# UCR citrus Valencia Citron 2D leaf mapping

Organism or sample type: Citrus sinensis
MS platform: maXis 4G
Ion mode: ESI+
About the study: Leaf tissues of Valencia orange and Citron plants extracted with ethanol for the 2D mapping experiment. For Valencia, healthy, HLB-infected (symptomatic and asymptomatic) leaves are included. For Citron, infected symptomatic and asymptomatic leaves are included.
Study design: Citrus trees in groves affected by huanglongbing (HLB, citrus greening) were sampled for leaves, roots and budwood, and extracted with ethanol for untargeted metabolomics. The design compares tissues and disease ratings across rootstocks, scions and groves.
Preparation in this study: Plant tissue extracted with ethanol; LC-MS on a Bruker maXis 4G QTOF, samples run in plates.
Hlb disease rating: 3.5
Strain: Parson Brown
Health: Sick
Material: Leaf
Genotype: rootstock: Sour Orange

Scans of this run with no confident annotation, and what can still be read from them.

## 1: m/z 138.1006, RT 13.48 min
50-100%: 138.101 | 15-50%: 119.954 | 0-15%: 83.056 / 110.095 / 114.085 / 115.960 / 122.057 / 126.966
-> Tentative composition C5H13N3Na+. This scan alone may not settle the call.

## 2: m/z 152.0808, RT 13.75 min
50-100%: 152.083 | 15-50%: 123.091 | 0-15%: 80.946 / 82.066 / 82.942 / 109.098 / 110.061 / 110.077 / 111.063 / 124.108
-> Tentative composition C7H10N3O+. This scan alone may not settle the call.

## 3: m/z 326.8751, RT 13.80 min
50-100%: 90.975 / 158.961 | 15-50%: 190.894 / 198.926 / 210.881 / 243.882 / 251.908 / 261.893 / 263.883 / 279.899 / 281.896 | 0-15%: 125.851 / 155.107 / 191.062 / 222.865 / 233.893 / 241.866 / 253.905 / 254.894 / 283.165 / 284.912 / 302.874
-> Reads as inorganic or metal-containing ion. This scan alone may not settle the call.

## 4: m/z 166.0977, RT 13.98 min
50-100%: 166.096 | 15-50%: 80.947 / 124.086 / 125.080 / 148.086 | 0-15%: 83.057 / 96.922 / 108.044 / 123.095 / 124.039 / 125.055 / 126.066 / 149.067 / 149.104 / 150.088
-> Ion formula C8H12N3O+; adduct and structure open. This scan alone may not settle the call.

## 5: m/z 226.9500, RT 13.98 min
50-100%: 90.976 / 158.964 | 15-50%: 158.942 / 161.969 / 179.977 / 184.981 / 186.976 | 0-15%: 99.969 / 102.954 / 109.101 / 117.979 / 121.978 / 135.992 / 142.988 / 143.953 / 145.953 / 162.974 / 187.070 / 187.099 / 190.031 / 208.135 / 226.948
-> Reads as inorganic or metal-containing ion. This scan alone may not settle the call.

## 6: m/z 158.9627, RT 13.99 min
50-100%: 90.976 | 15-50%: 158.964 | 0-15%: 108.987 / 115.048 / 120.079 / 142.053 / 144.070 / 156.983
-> Likely salt cluster ion: C2H2O4Na3+. This scan alone may not settle the call.

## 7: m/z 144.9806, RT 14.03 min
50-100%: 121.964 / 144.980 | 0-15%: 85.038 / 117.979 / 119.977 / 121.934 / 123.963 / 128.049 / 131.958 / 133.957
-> Reads as inorganic or metal-containing ion.

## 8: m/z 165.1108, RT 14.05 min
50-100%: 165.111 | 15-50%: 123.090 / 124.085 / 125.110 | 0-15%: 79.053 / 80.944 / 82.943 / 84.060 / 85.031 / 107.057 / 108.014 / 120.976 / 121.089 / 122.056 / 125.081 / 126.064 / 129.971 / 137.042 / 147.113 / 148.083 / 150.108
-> Tentative composition C6H14N4Na+. The call may need more than this one scan.

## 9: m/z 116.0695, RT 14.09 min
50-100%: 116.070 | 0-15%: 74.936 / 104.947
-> Tentative composition C5H10NO2+. This scan alone may not settle the call.

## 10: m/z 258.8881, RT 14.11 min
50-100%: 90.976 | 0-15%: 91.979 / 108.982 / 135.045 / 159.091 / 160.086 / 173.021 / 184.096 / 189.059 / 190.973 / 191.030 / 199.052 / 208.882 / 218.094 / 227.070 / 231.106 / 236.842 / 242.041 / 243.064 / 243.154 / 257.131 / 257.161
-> Likely salt cluster ion: CH5O4Cl2Na3K+. This scan alone may not settle the call.

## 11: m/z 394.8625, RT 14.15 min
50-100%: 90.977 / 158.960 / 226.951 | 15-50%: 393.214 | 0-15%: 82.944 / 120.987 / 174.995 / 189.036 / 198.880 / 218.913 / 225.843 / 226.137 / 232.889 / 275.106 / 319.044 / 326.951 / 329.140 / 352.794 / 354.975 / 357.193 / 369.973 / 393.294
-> Reads as inorganic or metal-containing ion.

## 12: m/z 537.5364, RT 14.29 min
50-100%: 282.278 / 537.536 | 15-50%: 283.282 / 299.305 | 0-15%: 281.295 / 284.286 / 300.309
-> [M+H]+ of C34H68N2O2; a weak lead is N-[2-(hexadecanoylamino)ethyl]hexadecanamide, CCCCCCCCCCCCCCCC(=O)NCCNC(=O)CCCCCCCCCCCCCCC or something close to it. Class: Fatty Acyls.
Fragment ions: 281.295 C18H37N2+ | 282.278 C18H36NO+ | 299.305 C18H39N2O+ | 537.536 precursor
Structure candidates for C34H68N2O2 [M+H]+, most likely first: N-[2-(hexadecanoylamino)ethyl]hexadecanamide, CCCCCCCCCCCCCCCC(=O)NCCNC(=O)CCCCCCCCCCCCCCC 68% | something else 32%

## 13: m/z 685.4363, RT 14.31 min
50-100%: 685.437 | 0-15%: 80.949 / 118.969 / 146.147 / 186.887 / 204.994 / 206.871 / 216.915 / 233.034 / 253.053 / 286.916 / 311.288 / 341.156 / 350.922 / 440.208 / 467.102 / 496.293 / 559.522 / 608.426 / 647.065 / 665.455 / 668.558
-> Ion formula C42H63NaO4P+; adduct and structure open. Another ion of the same compound would help confirm this.

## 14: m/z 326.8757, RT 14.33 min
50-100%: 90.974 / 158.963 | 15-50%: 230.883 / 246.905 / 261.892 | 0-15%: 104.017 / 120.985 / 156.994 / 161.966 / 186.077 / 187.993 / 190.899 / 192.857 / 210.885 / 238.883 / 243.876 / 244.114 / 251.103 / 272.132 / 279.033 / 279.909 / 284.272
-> Reads as inorganic or metal-containing ion. This scan alone may not settle the call.

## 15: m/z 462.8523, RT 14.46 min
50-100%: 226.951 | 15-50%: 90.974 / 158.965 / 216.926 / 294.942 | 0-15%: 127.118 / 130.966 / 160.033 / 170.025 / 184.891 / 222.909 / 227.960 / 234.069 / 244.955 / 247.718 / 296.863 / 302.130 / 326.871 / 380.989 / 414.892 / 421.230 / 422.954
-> Reads as inorganic or metal-containing ion. This scan alone may not settle the call.

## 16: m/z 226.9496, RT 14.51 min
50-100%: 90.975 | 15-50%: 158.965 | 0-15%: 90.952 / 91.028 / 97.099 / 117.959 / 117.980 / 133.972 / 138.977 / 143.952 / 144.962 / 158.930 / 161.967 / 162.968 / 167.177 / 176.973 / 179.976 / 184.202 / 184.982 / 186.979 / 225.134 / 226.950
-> Reads as inorganic or metal-containing ion.

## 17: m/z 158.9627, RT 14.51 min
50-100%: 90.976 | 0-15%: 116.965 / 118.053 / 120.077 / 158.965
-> Likely salt cluster ion: C2H2O4Na3+. This scan alone may not settle the call.

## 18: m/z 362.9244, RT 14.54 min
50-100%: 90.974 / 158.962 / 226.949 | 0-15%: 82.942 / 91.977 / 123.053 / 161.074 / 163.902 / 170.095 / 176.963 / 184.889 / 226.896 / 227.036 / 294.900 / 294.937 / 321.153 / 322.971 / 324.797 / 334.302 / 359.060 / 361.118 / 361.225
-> Reads as inorganic or metal-containing ion.

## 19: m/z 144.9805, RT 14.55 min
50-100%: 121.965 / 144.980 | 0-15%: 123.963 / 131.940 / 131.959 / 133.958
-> Reads as inorganic or metal-containing ion.

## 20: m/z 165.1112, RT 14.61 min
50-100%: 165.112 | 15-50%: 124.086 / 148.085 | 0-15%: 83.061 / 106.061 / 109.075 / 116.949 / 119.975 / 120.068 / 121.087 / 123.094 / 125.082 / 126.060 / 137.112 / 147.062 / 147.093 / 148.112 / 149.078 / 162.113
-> Tentative composition C6H14N4Na+. The call may need more than this one scan.

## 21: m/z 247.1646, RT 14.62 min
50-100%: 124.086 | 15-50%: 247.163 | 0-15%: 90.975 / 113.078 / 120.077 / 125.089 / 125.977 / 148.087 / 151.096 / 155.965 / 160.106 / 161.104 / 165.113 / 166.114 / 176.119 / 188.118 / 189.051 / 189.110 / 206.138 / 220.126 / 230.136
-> Tentative composition C12H19N6+. This scan alone may not settle the call.
Fragment ions: 124.086 C6H10N3+ | 148.087 C8H10N3+ | 176.119 C10H14N3+

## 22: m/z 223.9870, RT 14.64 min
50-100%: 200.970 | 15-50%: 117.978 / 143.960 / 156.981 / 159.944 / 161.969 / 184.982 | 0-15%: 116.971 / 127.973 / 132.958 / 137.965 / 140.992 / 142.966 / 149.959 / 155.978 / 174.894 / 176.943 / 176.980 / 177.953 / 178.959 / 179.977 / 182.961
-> Reads as inorganic or metal-containing ion. This scan alone may not settle the call.
